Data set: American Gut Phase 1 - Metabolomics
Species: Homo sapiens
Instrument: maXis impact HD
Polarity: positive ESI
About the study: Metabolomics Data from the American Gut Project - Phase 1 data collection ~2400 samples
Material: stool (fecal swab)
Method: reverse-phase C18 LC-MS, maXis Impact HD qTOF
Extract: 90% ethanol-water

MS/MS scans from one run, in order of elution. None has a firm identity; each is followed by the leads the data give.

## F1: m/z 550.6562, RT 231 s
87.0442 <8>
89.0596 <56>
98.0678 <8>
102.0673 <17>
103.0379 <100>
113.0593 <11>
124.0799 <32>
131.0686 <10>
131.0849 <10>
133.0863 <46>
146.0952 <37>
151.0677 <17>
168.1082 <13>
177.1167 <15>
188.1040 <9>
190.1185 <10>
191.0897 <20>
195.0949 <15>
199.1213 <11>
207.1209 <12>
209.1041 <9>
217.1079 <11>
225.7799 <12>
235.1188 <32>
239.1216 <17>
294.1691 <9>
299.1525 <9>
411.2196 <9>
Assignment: By mass alone: 131.0849 C10H11+, 103.0379 C4H7O3+, 89.0596 C4H9O2+, 87.0442 C4H7O2+.

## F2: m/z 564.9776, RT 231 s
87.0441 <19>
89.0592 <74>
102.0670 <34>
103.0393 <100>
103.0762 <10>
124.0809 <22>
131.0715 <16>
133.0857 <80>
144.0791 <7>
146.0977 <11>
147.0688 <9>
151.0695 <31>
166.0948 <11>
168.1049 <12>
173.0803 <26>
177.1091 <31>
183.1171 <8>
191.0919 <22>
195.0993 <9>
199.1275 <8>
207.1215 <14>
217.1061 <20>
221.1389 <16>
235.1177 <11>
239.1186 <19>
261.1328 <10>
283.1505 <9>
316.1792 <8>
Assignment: By mass alone: 103.0393 C4H7O3+, 89.0592 C4H9O2+, 87.0441 C4H7O2+.

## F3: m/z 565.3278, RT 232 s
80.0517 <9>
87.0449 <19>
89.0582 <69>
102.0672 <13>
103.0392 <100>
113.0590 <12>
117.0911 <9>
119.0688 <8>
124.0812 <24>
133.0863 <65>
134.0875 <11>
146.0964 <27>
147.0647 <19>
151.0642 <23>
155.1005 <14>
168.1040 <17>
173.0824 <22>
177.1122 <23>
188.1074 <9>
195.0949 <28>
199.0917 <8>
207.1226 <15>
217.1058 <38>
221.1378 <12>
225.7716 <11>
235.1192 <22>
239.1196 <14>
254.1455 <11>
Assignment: By mass alone: 146.0964 C10H12N+, 117.0911 C6H13O2+, 103.0392 C4H7O3+.

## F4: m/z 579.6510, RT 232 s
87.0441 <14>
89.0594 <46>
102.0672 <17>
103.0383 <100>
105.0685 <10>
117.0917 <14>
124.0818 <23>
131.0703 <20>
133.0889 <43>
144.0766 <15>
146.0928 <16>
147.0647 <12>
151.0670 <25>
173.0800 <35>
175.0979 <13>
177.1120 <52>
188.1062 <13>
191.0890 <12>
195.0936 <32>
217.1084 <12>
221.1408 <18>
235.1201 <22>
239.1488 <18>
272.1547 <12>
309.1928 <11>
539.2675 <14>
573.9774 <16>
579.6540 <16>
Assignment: By mass alone: 131.0703 C6H11O3+, 117.0917 C6H13O2+, 103.0383 C4H7O3+, 89.0594 C4H9O2+, 87.0441 C4H7O2+.

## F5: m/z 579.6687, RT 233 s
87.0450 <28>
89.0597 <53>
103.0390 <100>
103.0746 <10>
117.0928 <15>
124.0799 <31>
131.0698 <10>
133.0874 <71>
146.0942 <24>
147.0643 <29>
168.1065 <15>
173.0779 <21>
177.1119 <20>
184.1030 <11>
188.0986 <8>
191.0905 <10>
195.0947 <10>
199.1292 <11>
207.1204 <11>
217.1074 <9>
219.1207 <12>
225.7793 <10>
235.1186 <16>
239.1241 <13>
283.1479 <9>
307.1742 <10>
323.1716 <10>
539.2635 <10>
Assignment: By mass alone: 103.0390 C4H7O3+, 89.0597 C4H9O2+.

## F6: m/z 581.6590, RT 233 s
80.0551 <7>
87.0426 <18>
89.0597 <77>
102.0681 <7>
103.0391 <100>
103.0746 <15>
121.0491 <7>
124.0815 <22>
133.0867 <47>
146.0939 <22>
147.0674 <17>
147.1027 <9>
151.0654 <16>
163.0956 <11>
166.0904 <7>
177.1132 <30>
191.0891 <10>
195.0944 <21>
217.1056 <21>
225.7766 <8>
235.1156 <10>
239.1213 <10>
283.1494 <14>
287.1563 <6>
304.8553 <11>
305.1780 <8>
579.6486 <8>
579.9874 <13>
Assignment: By mass alone: 103.0391 C4H7O3+, 89.0597 C4H9O2+.

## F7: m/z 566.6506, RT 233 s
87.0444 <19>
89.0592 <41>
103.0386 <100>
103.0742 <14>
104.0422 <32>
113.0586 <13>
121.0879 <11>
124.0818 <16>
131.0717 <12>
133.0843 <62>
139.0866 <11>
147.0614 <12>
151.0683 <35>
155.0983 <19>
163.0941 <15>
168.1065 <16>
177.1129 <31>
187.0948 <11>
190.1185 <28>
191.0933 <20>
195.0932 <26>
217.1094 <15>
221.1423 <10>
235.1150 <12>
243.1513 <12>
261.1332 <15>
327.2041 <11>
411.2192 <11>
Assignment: By mass alone: 139.0866 C7H11N2O+, 103.0386 C4H7O3+, 89.0592 C4H9O2+, 87.0444 C4H7O2+.

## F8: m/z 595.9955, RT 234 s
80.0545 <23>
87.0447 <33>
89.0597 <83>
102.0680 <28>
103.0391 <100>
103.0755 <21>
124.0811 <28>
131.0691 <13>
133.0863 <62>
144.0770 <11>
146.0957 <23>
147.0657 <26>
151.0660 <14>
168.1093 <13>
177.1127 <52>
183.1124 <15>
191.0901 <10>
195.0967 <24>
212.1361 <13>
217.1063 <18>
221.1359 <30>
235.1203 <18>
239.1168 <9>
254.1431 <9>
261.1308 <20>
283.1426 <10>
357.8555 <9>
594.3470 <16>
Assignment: By mass alone: 146.0957 C10H12N+, 103.0755 C5H11O2+, 103.0391 C4H7O3+, 89.0597 C4H9O2+, 87.0447 C4H7O2+.

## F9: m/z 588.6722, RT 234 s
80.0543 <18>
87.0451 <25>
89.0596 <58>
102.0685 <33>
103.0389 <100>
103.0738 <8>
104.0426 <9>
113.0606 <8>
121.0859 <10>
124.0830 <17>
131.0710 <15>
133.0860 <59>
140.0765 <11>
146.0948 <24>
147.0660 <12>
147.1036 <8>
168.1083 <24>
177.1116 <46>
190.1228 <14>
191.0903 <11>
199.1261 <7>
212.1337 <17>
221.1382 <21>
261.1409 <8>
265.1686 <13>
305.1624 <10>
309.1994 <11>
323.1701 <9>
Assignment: By mass alone: 131.0710 C6H11O3+, 121.0859 C5H13O3+, 103.0389 C4H7O3+, 89.0596 C4H9O2+.

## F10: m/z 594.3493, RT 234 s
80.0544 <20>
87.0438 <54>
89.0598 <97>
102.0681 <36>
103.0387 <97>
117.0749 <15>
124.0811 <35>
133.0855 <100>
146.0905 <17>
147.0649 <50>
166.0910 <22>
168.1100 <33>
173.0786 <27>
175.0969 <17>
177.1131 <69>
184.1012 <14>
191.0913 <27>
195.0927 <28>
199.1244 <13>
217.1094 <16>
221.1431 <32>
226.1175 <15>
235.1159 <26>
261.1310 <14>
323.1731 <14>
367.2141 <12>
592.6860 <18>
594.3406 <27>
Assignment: By mass alone: 103.0387 C4H7O3+, 89.0598 C4H9O2+, 87.0438 C4H7O2+.

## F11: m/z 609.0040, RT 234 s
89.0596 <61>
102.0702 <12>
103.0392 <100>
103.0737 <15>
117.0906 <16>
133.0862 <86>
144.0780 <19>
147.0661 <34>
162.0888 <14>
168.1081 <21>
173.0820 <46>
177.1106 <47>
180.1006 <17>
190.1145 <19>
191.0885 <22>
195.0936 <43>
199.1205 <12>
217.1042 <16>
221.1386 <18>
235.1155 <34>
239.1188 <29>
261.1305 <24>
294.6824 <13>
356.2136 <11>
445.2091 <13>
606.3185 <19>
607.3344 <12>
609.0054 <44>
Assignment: By mass alone: 103.0392 C4H7O3+, 89.0596 C4H9O2+.

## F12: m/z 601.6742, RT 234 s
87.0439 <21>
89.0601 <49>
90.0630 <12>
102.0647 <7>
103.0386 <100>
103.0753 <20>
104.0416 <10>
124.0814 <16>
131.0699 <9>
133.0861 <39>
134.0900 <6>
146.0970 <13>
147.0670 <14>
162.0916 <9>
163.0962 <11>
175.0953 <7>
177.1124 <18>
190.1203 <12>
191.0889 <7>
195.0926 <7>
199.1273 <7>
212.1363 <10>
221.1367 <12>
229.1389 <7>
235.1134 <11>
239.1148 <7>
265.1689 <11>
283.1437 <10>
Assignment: By mass alone: 146.0970 C10H12N+, 103.0386 C4H7O3+, 89.0601 C4H9O2+, 87.0439 C4H7O2+.

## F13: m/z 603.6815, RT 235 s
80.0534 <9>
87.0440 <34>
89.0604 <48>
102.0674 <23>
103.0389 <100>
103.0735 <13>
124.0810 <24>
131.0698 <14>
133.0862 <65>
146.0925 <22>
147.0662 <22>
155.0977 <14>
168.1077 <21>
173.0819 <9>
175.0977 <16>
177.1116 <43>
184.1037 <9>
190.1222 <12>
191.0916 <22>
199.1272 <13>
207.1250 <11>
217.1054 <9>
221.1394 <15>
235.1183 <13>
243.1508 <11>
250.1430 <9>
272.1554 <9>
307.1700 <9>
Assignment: By mass alone: 103.0389 C4H7O3+, 89.0604 C4H9O2+, 87.0440 C4H7O2+.

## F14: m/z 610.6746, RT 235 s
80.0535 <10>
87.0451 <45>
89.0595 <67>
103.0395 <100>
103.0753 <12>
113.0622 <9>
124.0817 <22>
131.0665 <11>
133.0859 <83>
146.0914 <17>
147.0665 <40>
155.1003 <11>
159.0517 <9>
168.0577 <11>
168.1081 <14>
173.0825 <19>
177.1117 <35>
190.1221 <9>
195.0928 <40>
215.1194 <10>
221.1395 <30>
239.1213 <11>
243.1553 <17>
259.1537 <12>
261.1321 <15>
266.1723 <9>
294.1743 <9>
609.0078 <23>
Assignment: By mass alone: 146.0914 C5H12N3O2+, 103.0395 C4H7O3+, 89.0595 C4H9O2+.

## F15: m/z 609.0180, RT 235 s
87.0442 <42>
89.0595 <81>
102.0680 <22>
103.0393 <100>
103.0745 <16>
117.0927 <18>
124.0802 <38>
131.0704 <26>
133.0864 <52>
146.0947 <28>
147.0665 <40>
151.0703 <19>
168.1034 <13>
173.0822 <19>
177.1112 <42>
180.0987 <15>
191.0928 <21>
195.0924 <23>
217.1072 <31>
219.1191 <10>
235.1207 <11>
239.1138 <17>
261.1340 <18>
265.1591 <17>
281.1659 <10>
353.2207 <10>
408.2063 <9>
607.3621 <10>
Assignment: By mass alone: 131.0704 C6H11O3+, 103.0393 C4H7O3+, 89.0595 C4H9O2+, 87.0442 C4H7O2+.
